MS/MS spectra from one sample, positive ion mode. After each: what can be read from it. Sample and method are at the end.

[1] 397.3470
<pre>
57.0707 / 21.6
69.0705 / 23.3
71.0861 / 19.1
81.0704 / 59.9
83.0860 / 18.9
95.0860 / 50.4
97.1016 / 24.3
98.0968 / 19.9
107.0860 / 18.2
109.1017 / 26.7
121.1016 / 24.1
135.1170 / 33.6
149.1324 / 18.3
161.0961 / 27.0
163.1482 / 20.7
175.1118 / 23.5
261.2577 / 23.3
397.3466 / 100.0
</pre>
Fragments with one fitting formula: 163.1482 C12H19+, 149.1324 C11H17+, 135.1170 C10H15+, 109.1017 C8H13+, 107.0860 C8H11+, 98.0968 C6H12N+, 97.1016 C7H13+, 95.0860 C7H11+, 83.0860 C6H11+, 81.0704 C6H9+, 71.0861 C5H11+, 69.0705 C5H9+. No confident formula. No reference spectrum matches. RT = 9.4 min

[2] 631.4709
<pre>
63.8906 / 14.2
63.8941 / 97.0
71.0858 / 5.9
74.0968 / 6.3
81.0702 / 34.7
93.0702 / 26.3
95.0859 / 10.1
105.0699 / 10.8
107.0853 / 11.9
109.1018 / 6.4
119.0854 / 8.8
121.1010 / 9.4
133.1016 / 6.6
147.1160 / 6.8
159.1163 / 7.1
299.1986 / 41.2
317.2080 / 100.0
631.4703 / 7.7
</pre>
Fragments with one fitting formula: 119.0854 C9H11+, 109.1018 C8H13+, 107.0853 C8H11+, 105.0699 C8H9+, 95.0859 C7H11+, 93.0702 C7H9+, 81.0702 C6H9+, 74.0968 C4H12N+, 71.0858 C5H11+. No confident formula. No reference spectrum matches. RT = 10.3 min

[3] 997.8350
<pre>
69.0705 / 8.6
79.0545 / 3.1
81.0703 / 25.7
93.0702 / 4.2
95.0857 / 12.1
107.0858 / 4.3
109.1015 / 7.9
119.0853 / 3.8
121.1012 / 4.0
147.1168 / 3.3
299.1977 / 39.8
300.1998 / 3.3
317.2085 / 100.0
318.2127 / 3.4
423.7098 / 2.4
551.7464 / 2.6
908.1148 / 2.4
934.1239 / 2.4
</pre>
Fragments with one fitting formula: 109.1015 C8H13+, 95.0857 C7H11+, 81.0703 C6H9+, 69.0705 C5H9+. No confident formula. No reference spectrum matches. RT = 10.3 min

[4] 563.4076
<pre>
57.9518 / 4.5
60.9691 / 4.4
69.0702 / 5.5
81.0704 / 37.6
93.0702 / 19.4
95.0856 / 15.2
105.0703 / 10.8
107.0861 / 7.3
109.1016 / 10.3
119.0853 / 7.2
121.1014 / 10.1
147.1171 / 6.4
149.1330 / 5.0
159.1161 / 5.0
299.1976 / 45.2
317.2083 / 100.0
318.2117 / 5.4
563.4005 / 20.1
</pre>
Fragments with one fitting formula: 147.1171 C11H15+, 119.0853 C9H11+, 109.1016 C8H13+, 107.0861 C8H11+, 105.0703 C8H9+, 95.0856 C7H11+, 93.0702 C7H9+, 81.0704 C6H9+, 69.0702 C5H9+. No confident formula. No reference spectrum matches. RT = 10.3 min

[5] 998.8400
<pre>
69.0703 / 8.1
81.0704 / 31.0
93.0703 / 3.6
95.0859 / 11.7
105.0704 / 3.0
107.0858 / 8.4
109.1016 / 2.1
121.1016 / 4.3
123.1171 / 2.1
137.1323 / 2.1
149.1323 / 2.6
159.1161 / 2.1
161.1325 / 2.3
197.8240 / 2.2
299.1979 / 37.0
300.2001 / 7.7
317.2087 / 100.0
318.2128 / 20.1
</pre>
Fragments with one fitting formula: 107.0858 C8H11+, 95.0859 C7H11+, 81.0704 C6H9+, 69.0703 C5H9+. No confident formula. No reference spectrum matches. RT = 10.3 min

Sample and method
Organism: Euphorbiaceae
MS platform: Q-Exactive Plus
Preparation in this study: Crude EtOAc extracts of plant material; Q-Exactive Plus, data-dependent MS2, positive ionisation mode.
Setting: New Caledonia
Method: Q-Exactive Plus, ddMS2, positive mode
Material: plant crude extract
Extract: ethyl acetate
Title: New Caledonian Euphorbiaceae part1
Keywords: euphorbiaceae, new-caledonia
